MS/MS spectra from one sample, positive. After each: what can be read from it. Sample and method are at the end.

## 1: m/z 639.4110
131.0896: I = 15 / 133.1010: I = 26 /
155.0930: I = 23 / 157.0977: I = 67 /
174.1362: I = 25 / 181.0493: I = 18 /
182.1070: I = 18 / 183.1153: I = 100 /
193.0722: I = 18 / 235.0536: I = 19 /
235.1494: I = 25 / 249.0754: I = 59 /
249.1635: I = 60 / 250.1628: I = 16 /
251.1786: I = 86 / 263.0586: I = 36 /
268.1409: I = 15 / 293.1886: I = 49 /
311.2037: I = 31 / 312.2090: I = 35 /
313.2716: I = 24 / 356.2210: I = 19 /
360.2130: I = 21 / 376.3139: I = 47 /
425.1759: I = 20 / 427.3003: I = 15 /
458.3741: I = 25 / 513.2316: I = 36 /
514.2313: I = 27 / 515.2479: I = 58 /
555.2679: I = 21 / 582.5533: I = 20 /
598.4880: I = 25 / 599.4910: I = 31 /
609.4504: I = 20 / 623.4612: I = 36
Low-mass fragments fit 157.0977 C7H13N2O2+, 155.0930 C6H11N4O+, 133.1010 C10H13+. No confident formula. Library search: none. RT = 8.1 min

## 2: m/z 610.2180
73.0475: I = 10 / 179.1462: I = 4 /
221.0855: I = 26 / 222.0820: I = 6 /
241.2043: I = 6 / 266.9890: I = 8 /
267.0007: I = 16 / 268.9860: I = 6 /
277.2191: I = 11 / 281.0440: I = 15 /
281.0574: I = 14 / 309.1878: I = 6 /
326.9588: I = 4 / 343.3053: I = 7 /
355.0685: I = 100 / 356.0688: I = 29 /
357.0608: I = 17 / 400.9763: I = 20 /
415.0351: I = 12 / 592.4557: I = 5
Reads as siloxane background ion. A better scan would help confirm this. Confidence 0.93. RT = 8.1 min

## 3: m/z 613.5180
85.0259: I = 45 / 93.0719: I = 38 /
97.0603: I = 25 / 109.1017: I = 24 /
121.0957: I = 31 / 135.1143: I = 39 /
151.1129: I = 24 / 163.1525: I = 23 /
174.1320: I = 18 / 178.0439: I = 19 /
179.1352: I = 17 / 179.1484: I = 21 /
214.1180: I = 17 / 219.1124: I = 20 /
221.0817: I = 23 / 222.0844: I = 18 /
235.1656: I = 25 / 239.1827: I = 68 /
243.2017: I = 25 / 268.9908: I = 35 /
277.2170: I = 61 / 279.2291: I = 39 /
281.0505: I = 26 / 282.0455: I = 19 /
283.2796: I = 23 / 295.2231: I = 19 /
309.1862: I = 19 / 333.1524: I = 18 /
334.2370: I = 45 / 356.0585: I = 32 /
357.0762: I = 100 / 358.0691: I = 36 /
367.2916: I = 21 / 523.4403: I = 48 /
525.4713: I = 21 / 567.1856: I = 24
Low-mass fragments fit 109.1017 C8H13+. No confident formula. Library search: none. RT = 8.1 min

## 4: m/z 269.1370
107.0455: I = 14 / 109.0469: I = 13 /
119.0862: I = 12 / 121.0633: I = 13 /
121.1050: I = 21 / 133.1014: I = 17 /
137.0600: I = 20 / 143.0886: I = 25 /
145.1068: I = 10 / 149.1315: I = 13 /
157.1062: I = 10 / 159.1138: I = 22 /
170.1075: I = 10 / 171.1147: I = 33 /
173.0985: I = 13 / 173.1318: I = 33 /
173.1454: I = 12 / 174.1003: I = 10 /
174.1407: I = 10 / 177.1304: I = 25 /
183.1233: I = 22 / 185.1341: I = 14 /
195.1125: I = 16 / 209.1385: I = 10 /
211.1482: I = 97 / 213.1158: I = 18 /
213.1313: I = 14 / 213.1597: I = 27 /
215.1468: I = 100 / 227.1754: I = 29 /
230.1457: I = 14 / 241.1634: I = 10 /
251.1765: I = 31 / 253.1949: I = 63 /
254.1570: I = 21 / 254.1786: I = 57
Best ion formula, uncertain: C12H22NaO5+. The call may need more than this one scan. RT = 8.0 min

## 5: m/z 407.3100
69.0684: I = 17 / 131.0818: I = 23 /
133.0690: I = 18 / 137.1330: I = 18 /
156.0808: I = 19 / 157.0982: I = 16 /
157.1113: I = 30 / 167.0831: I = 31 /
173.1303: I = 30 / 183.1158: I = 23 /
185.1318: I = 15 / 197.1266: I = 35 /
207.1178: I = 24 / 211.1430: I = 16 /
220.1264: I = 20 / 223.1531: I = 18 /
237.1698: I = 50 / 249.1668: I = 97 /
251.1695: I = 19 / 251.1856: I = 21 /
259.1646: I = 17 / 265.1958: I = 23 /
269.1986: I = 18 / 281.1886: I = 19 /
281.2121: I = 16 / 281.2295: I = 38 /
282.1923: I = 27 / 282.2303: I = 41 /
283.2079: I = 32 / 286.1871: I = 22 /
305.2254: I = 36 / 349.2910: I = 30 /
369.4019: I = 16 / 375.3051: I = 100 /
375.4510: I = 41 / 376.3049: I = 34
Low-mass fragments fit 156.0808 C11H10N+, 137.1330 C10H17+, 131.0818 C5H11N2O2+. No confident formula. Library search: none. RT = 8.1 min

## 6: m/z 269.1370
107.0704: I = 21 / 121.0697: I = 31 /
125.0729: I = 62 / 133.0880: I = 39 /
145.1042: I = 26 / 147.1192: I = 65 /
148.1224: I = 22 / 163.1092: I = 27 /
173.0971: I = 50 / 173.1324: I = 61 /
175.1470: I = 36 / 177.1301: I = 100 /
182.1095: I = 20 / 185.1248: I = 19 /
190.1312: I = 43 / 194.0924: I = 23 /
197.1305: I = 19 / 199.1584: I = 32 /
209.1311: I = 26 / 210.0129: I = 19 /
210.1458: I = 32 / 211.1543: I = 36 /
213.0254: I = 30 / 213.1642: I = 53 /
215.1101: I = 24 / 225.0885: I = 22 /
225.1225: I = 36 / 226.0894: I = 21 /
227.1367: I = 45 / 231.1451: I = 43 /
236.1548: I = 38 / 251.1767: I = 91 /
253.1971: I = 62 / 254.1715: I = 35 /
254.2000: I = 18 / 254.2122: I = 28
Low-mass fragments fit 107.0704 C4H11O3+. No confident formula. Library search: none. RT = 8.0 min

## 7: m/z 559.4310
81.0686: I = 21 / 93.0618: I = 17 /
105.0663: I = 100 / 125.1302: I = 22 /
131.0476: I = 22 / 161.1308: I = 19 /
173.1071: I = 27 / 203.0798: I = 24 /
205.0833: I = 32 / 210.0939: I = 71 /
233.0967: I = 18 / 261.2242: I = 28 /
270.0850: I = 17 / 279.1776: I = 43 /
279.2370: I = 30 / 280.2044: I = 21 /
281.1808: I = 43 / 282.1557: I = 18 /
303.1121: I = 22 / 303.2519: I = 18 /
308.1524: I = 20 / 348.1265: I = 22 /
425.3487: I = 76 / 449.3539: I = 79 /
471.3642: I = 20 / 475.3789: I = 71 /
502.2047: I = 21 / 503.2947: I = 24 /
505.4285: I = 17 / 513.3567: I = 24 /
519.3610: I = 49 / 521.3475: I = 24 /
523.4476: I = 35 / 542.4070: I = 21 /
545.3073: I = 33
Low-mass fragments fit 173.1071 C11H13N2+, 105.0663 C3H9N2O2+. No confident formula. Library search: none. RT = 8.0 min

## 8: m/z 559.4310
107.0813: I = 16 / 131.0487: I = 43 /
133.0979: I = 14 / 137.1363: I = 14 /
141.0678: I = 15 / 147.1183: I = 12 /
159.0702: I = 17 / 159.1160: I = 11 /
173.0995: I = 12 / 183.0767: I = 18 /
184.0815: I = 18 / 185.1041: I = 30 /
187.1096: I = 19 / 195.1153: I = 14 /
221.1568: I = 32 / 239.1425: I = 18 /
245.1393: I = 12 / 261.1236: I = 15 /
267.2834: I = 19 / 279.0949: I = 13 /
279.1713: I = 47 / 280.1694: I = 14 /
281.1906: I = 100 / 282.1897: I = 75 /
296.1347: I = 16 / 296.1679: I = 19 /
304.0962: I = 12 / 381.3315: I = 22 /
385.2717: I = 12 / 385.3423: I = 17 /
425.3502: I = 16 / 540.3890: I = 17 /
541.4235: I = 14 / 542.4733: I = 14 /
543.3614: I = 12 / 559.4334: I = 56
Low-mass fragments fit 133.0979 C5H13N2O2+, 107.0813 C3H11N2O2+. No confident formula. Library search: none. RT = 8.0 min

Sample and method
Instrument: Xevo TQ MS
Run type: blank
Dataset: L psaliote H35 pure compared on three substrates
